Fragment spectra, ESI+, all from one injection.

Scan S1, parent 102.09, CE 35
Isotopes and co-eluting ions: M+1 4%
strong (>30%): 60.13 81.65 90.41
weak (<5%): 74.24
Tentative composition C5H12NO+. This scan alone may not settle the call. Eluted at 35.3 min.

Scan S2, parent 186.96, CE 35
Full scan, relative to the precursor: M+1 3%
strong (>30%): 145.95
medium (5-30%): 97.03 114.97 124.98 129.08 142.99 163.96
Reads as inorganic or metal-containing ion. Eluted at 32.7 min.

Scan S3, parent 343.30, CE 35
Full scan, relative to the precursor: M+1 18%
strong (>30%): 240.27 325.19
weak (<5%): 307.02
Tentative composition C19H39N2O3+. This scan alone may not settle the call. Eluted at 33.0 min.

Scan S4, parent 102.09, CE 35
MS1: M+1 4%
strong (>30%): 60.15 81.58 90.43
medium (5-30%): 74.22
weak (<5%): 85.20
Composition C5H12NO+; not identified further. This scan alone may not settle the call. Eluted at 34.8 min.

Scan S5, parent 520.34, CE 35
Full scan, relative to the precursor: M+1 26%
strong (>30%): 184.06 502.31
Tentatively the lipid LPC 18:2 (C26H50NO7P, [M+H]+). This scan alone may not settle the call. Eluted at 40.3 min.

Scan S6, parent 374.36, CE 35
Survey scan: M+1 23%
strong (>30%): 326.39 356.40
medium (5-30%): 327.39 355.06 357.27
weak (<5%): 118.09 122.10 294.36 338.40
Tentative composition C22H48NO3+. This scan alone may not settle the call. Eluted at 41.1 min.

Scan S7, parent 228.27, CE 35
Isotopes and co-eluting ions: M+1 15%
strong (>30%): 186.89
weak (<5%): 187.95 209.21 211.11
Tentative composition C15H34N+. Eluted at 33.8 min.

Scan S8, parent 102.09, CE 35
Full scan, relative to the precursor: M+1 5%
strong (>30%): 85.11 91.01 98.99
Tentative composition C5H12NO+. This scan alone may not settle the call. Eluted at 36.1 min.

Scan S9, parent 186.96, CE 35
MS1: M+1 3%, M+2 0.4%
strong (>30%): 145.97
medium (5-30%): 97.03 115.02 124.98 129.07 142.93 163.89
Reads as inorganic or metal-containing ion. Eluted at 33.6 min.

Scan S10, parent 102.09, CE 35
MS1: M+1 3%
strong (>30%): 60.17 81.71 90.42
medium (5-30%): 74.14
Tentative composition C5H12NO+. This scan alone may not settle the call. Eluted at 37.5 min.

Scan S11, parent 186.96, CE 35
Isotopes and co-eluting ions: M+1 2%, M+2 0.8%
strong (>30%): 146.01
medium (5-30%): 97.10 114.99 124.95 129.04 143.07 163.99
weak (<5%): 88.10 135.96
Reads as inorganic or metal-containing ion. This scan alone may not settle the call. Eluted at 35.9 min.

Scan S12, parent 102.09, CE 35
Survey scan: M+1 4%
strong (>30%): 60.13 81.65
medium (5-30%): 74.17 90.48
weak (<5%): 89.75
Tentative composition C5H12NO+. This scan alone may not settle the call. Eluted at 35.3 min.

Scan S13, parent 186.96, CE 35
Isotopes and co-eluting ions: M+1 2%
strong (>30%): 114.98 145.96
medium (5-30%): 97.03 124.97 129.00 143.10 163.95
Reads as inorganic or metal-containing ion. This scan alone may not settle the call. Eluted at 34.1 min.

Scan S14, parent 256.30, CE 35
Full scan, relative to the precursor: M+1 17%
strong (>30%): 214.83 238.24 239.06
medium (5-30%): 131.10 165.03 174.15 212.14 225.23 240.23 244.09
Tentative composition C17H38N+. This scan alone may not settle the call. Eluted at 37.1 min.

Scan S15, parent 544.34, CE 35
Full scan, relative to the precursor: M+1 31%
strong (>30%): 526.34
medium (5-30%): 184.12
Tentative composition C28H51NO7P+. This scan alone may not settle the call. Eluted at 40.9 min.

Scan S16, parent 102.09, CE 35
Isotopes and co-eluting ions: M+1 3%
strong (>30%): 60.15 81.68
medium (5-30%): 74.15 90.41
Composition C5H12NO+; not identified further. This scan alone may not settle the call. Eluted at 33.0 min.

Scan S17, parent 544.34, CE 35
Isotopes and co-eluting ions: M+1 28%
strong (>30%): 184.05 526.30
Tentative composition C28H51NO7P+. This scan alone may not settle the call. Eluted at 40.3 min.

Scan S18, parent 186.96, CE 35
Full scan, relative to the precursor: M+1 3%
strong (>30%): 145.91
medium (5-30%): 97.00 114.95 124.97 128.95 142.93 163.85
Reads as inorganic or metal-containing ion. Eluted at 35.1 min.

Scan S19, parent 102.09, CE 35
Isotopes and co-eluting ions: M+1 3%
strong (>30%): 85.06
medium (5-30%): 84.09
Tentative composition C5H12NO+. This scan alone may not settle the call. Eluted at 33.9 min.

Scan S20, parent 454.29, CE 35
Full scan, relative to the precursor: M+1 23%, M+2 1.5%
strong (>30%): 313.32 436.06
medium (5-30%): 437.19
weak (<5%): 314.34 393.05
Tentative composition C21H45NO7P+. Eluted at 41.9 min.

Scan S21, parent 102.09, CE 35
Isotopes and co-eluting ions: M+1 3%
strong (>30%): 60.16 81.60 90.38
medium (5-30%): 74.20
Tentative composition C5H12NO+. This scan alone may not settle the call. Eluted at 32.3 min.

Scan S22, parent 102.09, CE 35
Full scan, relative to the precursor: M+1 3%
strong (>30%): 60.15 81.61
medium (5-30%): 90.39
Tentative composition C5H12NO+. This scan alone may not settle the call. Eluted at 39.9 min.

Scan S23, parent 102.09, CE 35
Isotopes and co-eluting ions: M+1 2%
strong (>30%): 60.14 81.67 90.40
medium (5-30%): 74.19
Composition C5H12NO+; not identified further. This scan alone may not settle the call. Eluted at 40.5 min.

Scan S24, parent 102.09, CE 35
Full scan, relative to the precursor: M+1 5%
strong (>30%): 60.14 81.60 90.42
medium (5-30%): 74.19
Tentative composition C5H12NO+. This scan alone may not settle the call. Eluted at 39.9 min.

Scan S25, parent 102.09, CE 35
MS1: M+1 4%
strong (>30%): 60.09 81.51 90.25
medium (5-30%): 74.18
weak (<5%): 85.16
Composition C5H12NO+; not identified further. This scan alone may not settle the call. Eluted at 39.1 min.

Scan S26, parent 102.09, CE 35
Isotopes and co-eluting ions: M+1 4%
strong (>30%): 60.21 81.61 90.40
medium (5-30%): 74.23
Tentative composition C5H12NO+. This scan alone may not settle the call. Eluted at 37.6 min.

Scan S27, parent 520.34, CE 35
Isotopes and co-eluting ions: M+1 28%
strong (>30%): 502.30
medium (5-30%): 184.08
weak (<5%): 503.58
Tentatively the lipid LPC 18:2 (C26H50NO7P, [M+H]+). Eluted at 41.1 min.

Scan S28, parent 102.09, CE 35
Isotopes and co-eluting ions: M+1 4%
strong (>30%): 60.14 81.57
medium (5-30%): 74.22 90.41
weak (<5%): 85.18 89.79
Tentative composition C5H12NO+. This scan alone may not settle the call. Eluted at 37.4 min.

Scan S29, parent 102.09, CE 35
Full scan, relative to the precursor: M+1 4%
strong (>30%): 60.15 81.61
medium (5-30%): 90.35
Composition C5H12NO+; not identified further. This scan alone may not settle the call. Eluted at 41.3 min.

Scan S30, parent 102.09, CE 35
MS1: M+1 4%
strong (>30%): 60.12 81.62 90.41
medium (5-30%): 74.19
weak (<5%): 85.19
Tentative composition C5H12NO+. This scan alone may not settle the call. Eluted at 38.3 min.

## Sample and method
Listed for the study as a whole: Physcomitrium patens, blank sample
Instrument: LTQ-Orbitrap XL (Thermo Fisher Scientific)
Sample metadata: organism: Physcomitrium patens; strain: Gransden; tissue: gametophore
Study: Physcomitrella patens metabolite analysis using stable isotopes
